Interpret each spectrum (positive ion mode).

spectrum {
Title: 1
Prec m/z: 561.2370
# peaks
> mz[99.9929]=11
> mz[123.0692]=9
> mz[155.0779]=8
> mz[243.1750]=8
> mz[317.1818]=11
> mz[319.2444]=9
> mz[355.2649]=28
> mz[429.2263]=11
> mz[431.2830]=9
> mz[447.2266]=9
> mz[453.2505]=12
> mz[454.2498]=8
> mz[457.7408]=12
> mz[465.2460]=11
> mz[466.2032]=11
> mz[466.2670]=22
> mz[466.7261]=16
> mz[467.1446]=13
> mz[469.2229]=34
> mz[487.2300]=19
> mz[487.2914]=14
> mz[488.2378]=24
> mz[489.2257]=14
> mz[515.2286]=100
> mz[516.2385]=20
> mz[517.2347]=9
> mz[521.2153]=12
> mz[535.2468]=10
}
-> Best ion formula, uncertain: C29H37O11+. A better scan would help confirm this. Eluted at 4.9 min.

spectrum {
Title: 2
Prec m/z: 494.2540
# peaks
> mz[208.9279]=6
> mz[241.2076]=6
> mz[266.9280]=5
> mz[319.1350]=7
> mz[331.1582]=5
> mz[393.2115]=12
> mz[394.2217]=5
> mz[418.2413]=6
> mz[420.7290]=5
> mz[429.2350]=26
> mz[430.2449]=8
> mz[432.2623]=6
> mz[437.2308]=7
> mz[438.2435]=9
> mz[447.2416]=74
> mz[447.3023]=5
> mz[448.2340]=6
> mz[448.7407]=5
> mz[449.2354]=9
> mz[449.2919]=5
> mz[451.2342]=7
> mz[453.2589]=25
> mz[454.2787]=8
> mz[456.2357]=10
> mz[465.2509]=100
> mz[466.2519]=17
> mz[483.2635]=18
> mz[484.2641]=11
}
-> Best ion formula, uncertain: C29H36NO6+. A better scan would help confirm this. Eluted at 4.9 min.
Peaks: m/z 465.2509 C28H35NO5+• | m/z 456.2357 C26H34NO6+ | m/z 447.2416 C28H33NO4+• | m/z 437.2308 C27H33O5+ | m/z 394.2217 C21H32NO6+ | m/z 393.2115 C21H31NO6+•

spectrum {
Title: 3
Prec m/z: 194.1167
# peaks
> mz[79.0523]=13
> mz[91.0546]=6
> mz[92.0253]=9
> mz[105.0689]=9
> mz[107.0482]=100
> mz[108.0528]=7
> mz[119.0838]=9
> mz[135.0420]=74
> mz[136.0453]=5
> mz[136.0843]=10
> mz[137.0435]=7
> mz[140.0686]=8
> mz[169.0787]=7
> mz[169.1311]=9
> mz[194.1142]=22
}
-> Ion formula C11H16NO2+; adduct and structure open. A better scan would help confirm this. Eluted at 5.0 min.
Peaks: m/z 107.0482 C7H7O+ | m/z 105.0689 C8H9+ | m/z 91.0546 C7H7+

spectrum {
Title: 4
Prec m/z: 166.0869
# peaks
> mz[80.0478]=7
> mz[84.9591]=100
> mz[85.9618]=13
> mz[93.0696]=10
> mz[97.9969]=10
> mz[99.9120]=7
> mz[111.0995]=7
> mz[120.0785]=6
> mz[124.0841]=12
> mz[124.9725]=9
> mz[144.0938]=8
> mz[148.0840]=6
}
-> Ion formula C9H12NO2+; adduct and structure open. A better scan would help confirm this. Some main peaks are unassigned, so the spectrum may be mixed. Eluted at 5.1 min.

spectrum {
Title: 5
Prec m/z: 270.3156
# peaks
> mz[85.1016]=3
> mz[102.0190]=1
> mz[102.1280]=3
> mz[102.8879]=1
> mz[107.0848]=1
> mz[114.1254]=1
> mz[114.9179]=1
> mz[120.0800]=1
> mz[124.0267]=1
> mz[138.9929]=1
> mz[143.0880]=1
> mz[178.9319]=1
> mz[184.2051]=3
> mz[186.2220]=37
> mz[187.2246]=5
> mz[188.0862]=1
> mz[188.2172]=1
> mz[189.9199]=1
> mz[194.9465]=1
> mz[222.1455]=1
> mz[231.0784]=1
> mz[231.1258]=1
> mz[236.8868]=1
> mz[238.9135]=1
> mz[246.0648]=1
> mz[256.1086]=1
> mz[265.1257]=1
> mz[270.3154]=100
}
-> Ion formula C18H40N+; adduct and structure open. A better scan would help confirm this. Eluted at 5.4 min.
Peaks: m/z 270.3154 C18H40N+ precursor | m/z 186.2220 C12H28N+ | m/z 184.2051 C12H26N+ | m/z 102.1280 C6H16N+ | m/z 85.1016 C6H13+

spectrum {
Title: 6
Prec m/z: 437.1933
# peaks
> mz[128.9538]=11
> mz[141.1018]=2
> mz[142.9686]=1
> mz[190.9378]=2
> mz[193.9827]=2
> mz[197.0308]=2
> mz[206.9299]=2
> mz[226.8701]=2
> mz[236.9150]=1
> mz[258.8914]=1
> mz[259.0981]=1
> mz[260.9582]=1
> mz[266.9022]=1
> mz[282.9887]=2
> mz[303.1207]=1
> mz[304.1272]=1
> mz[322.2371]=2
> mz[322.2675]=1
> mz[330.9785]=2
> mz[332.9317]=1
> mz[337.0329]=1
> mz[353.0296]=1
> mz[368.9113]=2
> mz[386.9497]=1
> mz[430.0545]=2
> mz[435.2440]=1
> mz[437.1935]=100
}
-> Best ion formula, uncertain: C24H30NaO6+. A better scan would help confirm this. Eluted at 5.4 min.

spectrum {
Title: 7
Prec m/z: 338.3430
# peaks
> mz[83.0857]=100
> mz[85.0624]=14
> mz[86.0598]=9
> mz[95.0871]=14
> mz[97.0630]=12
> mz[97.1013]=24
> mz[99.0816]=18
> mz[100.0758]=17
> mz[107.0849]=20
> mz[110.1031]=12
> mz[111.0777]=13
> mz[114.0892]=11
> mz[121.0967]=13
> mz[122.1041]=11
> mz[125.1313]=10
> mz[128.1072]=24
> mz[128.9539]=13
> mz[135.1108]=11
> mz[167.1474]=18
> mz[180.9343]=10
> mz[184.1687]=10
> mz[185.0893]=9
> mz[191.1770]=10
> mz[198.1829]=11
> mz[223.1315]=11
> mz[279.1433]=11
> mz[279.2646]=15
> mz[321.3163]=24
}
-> A weak lead: FA 22:1 amide, C22H43NO, [M+H]+. Eluted at 5.5 min.

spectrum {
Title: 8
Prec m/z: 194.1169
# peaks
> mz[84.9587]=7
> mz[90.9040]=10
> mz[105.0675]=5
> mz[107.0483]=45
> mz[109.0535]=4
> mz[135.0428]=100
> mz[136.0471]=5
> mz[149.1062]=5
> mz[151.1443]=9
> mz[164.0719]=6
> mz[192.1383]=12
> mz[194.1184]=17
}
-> Ion formula C11H16NO2+; adduct and structure open. A better scan would help confirm this. Eluted at 5.5 min.
Peaks: m/z 194.1184 C11H16NO2+ precursor | m/z 135.0428 C8H7O2+ | m/z 107.0483 C7H7O+

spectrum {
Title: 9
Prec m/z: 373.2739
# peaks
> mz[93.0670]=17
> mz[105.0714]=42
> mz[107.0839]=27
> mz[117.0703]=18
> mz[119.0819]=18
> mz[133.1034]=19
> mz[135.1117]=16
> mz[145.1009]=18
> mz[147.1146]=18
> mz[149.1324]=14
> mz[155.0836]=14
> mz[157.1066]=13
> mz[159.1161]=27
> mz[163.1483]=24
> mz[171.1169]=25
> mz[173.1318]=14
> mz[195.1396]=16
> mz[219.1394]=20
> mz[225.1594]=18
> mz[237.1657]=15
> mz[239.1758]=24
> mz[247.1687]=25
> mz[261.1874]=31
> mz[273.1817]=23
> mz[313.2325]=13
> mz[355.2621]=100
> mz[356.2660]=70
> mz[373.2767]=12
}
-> Ion formula C24H37O3+; adduct and structure open. Some main peaks are unassigned, so the spectrum may be mixed. Eluted at 5.6 min.

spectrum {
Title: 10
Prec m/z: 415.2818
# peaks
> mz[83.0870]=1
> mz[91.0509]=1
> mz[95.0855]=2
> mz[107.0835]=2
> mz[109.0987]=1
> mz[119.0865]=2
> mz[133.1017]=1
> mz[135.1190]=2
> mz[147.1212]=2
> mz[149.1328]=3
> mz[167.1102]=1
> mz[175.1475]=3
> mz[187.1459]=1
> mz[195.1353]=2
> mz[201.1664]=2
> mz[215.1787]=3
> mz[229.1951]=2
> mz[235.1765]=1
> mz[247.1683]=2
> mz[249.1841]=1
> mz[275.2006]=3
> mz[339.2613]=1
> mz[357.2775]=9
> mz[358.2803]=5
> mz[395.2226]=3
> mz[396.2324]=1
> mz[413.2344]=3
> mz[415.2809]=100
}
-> Likely Deoxycholic acid, CC(CCC(=O)O)C1CCC2C3CCC4CC(O)CCC4(C)C3CC(O)C12C or a close isomer (C24H40O4, [M+Na]+). Eluted at 5.8 min.
Ranked candidates for C24H40O4 [M+Na]+: Deoxycholic acid, CC(CCC(=O)O)C1CCC2C3CCC4CC(O)CCC4(C)C3CC(O)C12C, p=0.33 | CC(CCC(=O)O)C1CCC2C3CCC4CC(O)CCC4(C)C3C(O)CC12C, p=0.08 | CC(CCC(=O)O)C1CC(O)C2C3CCC4CC(O)CCC4(C)C3CCC12C, p=0.04 | Avideoxycholic acid, CC(CCC(=O)O)C1C(O)CC2C3CCC4CC(O)CCC4(C)C3CCC21C, p=0.04 | 1beta,3alpha-Dihydroxy-5beta-cholan-24-oic Acid, CC(CCC(=O)O)C1CCC2C3CCC4CC(O)CC(O)C4(C)C3CCC12C, p=0.03 | not listed, p=0.48
Peaks: m/z 415.2809 C24H40NaO4+ precursor | m/z 357.2775 C24H37O2+ | m/z 275.2006 C18H27O2+ | m/z 249.1841 C16H25O2+ | m/z 247.1683 C16H23O2+ | m/z 229.1951 C17H25+ | m/z 215.1787 C16H23+ | m/z 195.1353 C10H20NaO2+ | m/z 175.1475 C13H19+ | m/z 149.1328 C11H17+ | m/z 133.1017 C10H13+ | m/z 95.0855 C7H11+

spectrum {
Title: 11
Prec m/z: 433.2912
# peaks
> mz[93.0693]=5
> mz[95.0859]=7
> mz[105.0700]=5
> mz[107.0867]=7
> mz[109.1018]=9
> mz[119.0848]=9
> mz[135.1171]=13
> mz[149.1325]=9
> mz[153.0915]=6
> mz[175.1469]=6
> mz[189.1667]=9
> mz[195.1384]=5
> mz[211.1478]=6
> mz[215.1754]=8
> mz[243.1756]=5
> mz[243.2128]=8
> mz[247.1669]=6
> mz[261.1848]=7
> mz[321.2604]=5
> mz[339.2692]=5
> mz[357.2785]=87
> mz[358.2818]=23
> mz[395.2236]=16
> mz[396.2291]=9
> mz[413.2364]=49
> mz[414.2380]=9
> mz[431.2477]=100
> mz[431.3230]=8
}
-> Ion formula C24H42NaO5+; adduct and structure open. This ion alone may not settle the call. Some main peaks are unassigned, so the spectrum may be mixed. Eluted at 5.9 min.

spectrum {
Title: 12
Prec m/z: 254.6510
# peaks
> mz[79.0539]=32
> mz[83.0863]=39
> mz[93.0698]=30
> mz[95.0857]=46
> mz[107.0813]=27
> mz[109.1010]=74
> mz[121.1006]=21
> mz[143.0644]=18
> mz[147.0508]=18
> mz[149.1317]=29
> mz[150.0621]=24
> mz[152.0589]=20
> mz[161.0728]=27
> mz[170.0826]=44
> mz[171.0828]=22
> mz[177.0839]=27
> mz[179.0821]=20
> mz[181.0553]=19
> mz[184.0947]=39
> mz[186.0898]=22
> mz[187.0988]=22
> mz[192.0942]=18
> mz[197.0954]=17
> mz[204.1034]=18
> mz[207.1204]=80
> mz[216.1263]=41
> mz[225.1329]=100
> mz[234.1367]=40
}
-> Unknown. Eluted at 5.9 min.

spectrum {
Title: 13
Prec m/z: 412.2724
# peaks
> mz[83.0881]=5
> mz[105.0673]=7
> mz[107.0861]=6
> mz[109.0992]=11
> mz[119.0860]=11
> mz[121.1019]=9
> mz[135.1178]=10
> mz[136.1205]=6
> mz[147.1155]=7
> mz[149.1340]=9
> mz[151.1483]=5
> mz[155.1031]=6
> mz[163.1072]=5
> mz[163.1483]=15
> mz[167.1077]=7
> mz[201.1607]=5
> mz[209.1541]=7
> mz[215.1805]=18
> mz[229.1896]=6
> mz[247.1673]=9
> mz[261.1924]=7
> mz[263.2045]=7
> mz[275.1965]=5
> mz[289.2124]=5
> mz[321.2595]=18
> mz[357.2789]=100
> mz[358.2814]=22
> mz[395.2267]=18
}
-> Fragments with one fitting formula: 163.1483 C12H19+, 151.1483 C11H19+, 147.1155 C11H15+, 119.0860 C9H11+, 107.0861 C8H11+. Eluted at 5.9 min.

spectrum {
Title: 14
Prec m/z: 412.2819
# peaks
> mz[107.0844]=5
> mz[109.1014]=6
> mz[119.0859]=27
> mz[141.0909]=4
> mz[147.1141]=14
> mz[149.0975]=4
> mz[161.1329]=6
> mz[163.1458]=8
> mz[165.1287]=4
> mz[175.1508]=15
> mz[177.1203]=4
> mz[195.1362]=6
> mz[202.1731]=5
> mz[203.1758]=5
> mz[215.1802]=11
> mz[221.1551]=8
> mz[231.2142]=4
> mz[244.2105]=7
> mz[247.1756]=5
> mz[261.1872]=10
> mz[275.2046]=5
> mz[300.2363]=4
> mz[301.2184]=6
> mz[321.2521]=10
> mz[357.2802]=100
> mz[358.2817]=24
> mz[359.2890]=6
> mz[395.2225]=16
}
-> Fragments with one fitting formula: 161.1329 C12H17+, 119.0859 C9H11+, 109.1014 C8H13+. Eluted at 6.0 min.

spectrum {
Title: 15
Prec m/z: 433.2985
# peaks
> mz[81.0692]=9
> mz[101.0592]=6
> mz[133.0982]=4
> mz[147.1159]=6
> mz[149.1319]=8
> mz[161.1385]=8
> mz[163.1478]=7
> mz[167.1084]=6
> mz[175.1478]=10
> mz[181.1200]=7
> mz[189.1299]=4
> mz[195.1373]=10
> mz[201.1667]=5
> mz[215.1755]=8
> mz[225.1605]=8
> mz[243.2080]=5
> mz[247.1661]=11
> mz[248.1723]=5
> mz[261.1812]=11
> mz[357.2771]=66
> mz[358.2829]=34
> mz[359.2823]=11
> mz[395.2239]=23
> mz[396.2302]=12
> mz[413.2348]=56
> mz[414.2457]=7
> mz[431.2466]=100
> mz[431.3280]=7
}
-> Best ion formula, uncertain: C26H41O5+. Some main peaks are unassigned, so the spectrum may be mixed. Eluted at 6.0 min.

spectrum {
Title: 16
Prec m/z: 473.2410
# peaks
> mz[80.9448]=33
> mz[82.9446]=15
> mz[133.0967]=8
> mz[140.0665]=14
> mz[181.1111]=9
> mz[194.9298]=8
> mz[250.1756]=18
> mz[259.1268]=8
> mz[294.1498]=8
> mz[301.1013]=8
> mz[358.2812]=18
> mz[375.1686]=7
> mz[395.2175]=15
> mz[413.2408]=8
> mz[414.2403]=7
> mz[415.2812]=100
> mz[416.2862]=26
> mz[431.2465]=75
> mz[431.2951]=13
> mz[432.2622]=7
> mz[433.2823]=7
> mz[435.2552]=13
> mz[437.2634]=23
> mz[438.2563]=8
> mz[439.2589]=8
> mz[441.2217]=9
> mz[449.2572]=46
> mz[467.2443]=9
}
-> Losses from the precursor: HCl to 437.2634. Fragments with one fitting formula: 133.0967 C5H13N2O2+. Eluted at 6.0 min.

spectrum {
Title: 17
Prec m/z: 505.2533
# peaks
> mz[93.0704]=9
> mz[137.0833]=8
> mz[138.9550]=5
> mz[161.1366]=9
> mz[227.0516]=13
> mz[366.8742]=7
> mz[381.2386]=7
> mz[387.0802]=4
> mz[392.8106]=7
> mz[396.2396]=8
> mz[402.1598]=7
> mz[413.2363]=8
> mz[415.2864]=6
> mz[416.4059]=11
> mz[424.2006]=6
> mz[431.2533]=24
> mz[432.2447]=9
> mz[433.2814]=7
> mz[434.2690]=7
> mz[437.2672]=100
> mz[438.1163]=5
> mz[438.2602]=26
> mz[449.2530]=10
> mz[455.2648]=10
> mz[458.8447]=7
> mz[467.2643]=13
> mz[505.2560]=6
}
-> Losses from the precursor: C2H2O3 to 431.2533. Fragments with one fitting formula: 93.0704 C7H9+. Eluted at 6.0 min.

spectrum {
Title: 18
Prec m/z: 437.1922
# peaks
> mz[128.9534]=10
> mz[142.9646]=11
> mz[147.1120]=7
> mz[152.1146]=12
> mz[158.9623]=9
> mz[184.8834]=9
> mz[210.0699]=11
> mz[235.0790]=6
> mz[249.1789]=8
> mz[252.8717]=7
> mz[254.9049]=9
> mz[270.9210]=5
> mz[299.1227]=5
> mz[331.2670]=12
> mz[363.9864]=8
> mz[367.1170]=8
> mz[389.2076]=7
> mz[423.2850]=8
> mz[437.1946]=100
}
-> Best ion formula, uncertain: C24H30NaO6+. A better scan would help confirm this. Eluted at 6.1 min.

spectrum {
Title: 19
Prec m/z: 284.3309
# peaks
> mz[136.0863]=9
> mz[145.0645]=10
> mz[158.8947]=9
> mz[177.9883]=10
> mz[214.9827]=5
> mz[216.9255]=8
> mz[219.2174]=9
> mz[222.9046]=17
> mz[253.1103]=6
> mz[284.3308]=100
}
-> Best ion formula, uncertain: C19H42N+. Eluted at 6.1 min.

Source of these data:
MS platform: maXis
Preparation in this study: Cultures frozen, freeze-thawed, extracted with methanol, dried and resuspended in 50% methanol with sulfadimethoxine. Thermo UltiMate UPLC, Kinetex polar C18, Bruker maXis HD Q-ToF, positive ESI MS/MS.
Strain: Clostridiales sp. OBRC5_5
Run type: medium control
Medium: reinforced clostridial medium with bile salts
Time: 72 h anaerobic incubation
Method: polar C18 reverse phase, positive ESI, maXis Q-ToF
Extract: methanol
Data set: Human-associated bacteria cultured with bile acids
